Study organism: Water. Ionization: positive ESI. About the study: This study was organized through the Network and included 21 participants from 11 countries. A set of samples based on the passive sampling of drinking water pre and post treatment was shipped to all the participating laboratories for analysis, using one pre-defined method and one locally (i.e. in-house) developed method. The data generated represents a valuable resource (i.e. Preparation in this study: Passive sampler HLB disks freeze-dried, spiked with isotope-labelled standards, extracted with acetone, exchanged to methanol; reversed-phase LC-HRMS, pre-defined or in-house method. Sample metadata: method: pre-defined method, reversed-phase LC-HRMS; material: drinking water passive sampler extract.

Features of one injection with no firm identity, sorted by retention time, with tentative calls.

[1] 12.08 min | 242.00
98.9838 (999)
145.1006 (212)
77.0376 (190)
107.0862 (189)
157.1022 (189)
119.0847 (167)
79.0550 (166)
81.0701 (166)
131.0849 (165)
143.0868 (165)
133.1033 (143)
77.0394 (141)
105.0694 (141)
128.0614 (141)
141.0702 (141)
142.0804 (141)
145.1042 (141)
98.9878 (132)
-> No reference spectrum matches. No confident formula.

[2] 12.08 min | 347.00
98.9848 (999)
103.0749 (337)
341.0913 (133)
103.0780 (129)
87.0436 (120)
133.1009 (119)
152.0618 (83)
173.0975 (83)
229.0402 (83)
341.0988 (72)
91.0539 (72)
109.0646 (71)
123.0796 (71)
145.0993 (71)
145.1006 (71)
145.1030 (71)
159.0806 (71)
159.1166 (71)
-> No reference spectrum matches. No confident formula. Small ions: 109.0646 C7H9O+, 91.0539 C7H7+.

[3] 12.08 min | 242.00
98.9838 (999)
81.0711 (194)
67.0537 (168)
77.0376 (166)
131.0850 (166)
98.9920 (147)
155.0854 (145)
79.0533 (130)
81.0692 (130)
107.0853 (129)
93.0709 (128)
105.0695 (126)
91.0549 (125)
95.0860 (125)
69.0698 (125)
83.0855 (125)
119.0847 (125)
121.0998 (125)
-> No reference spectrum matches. No confident formula.

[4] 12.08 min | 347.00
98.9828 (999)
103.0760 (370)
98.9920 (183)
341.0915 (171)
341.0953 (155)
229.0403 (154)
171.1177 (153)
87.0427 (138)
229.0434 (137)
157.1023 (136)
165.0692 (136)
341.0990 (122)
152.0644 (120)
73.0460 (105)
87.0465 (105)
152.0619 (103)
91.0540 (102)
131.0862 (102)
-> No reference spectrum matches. No confident formula. Small ions: 91.0540 C7H7+.

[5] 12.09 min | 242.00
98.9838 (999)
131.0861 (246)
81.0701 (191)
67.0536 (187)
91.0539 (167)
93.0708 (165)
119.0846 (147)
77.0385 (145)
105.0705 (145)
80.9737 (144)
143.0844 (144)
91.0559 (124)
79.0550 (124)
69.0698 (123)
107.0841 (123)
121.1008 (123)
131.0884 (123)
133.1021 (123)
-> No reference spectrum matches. No confident formula.

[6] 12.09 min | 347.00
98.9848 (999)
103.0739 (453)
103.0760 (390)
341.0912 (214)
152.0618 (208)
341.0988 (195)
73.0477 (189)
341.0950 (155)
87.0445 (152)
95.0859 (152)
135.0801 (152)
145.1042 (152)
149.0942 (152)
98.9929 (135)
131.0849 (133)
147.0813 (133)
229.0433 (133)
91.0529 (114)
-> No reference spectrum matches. No confident formula. Small ions: 135.0801 C9H11O+, 95.0859 C7H11+, 87.0445 C4H7O2+.

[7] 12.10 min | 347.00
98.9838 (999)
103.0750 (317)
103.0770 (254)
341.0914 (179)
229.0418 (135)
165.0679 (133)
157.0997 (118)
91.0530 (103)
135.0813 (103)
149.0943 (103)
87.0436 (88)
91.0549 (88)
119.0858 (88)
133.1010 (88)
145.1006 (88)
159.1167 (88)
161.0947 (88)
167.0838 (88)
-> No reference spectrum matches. No confident formula. Small ions: 119.0858 C9H11+, 103.0750 C5H11O2+.

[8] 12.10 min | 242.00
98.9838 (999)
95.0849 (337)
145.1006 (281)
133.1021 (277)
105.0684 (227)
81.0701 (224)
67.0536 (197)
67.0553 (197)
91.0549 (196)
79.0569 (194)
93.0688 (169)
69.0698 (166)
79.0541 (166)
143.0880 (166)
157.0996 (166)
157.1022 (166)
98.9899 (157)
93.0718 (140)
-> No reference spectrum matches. No confident formula.

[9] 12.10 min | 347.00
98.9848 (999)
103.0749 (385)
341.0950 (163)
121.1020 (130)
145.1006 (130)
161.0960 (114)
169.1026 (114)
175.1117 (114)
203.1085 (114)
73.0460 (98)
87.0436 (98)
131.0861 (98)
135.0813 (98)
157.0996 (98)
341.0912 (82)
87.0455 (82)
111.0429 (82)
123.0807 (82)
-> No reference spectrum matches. No confident formula. Small ions: 123.0807 C8H11O+.

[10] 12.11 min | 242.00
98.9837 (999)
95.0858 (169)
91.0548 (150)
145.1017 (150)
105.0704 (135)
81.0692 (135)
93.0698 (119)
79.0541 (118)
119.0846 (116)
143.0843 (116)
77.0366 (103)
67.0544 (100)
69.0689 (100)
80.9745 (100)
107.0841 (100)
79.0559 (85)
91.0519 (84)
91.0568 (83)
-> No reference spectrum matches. No confident formula.

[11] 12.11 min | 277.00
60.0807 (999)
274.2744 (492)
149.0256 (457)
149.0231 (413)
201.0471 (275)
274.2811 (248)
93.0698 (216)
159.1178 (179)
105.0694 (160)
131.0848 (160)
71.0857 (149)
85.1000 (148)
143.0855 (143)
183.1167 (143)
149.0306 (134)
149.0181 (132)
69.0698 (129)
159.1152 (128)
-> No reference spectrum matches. No confident formula. Small ions: 149.0231 C8H5O3+, 93.0698 C7H9+, 71.0857 C5H11+, 69.0698 C5H9+, 60.0807 C3H10N+. Commonly read as 149.0231 (phthalate), though other structures fit.

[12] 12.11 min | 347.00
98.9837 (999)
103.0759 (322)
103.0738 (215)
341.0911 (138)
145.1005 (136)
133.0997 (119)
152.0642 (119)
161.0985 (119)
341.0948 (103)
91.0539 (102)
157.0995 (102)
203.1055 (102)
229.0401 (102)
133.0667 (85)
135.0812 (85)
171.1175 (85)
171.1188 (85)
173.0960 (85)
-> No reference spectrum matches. No confident formula. Small ions: 103.0759 C5H11O2+, 91.0539 C7H7+.

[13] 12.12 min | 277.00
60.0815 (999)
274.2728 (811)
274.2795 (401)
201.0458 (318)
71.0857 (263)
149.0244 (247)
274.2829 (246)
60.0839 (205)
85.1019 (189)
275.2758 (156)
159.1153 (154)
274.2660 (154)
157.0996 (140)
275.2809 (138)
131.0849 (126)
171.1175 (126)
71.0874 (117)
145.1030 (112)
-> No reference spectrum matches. No confident formula. Small ions: 71.0857 C5H11+.

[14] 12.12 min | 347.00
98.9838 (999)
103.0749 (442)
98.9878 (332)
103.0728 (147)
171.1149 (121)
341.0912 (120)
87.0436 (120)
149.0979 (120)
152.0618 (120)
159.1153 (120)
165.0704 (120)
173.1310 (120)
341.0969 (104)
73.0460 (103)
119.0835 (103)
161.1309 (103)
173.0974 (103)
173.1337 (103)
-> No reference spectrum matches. No confident formula.

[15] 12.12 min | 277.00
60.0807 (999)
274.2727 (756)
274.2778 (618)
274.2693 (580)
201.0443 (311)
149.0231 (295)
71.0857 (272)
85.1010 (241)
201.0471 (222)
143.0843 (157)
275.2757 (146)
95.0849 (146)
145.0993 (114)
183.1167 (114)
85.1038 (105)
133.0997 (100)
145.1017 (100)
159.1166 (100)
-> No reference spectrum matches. No confident formula. Small ions: 149.0231 C8H5O3+, 71.0857 C5H11+, 60.0807 C3H10N+. Commonly read as 149.0231 (phthalate), though other structures fit.

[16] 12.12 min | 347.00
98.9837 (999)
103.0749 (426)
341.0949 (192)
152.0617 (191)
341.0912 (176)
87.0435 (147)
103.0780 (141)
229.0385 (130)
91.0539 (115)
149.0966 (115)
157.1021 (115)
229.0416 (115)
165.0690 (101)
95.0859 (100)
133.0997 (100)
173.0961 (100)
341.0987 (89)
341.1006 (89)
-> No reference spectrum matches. No confident formula. Small ions: 95.0859 C7H11+, 91.0539 C7H7+.

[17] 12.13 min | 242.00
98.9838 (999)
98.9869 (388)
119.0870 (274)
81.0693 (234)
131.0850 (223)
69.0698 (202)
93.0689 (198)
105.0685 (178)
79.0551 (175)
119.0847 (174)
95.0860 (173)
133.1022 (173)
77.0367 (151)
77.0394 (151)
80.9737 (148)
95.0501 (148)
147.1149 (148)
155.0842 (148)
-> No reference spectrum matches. No confident formula.

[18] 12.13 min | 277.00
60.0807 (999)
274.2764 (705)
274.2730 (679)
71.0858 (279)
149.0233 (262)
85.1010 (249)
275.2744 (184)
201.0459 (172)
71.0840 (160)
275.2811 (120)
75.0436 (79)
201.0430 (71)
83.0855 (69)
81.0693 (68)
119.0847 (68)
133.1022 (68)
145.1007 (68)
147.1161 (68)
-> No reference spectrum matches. No confident formula. Small ions: 71.0858 C5H11+, 60.0807 C3H10N+.

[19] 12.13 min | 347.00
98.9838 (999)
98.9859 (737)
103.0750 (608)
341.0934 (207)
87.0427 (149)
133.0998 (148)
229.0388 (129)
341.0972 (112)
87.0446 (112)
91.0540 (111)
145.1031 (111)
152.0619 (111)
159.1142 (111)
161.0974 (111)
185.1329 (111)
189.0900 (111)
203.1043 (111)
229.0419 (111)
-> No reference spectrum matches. No confident formula. Small ions: 103.0750 C5H11O2+, 91.0540 C7H7+, 87.0446 C4H7O2+.

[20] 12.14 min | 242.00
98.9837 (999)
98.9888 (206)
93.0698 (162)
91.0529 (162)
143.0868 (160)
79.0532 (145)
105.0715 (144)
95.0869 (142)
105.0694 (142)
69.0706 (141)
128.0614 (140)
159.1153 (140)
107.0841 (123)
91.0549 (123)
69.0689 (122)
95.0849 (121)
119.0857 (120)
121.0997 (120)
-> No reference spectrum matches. No confident formula.

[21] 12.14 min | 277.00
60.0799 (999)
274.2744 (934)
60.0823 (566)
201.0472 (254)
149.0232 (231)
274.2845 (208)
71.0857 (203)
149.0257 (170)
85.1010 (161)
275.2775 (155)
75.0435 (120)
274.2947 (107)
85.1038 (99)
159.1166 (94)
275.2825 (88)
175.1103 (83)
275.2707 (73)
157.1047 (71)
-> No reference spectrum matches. No confident formula. Small ions: 149.0232 C8H5O3+, 71.0857 C5H11+. Commonly read as 149.0232 (phthalate), though other structures fit.

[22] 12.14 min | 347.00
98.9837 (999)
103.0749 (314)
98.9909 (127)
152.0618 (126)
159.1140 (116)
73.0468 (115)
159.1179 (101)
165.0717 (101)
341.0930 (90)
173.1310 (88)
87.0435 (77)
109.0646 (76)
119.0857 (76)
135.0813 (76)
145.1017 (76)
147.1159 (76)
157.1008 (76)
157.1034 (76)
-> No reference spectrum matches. No confident formula. Small ions: 119.0857 C9H11+, 109.0646 C7H9O+.

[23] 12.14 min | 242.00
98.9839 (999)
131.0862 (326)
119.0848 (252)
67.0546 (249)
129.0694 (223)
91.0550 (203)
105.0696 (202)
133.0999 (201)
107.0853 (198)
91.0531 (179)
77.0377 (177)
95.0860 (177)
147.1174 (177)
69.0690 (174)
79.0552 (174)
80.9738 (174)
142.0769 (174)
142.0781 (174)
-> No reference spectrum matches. No confident formula.

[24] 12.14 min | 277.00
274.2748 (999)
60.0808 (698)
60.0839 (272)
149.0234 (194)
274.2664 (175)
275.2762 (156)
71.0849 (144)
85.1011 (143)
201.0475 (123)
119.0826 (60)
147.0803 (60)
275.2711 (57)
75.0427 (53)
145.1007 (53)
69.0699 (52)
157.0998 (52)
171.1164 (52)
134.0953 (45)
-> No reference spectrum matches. No confident formula. Small ions: 69.0699 C5H9+, 60.0808 C3H10N+.

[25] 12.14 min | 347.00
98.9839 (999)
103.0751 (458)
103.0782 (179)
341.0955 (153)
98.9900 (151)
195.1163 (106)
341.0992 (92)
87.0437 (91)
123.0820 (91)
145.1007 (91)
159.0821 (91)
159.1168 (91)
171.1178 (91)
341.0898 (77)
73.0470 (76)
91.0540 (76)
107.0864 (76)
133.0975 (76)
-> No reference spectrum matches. No confident formula. Small ions: 103.0751 C5H11O2+, 91.0540 C7H7+, 87.0437 C4H7O2+.
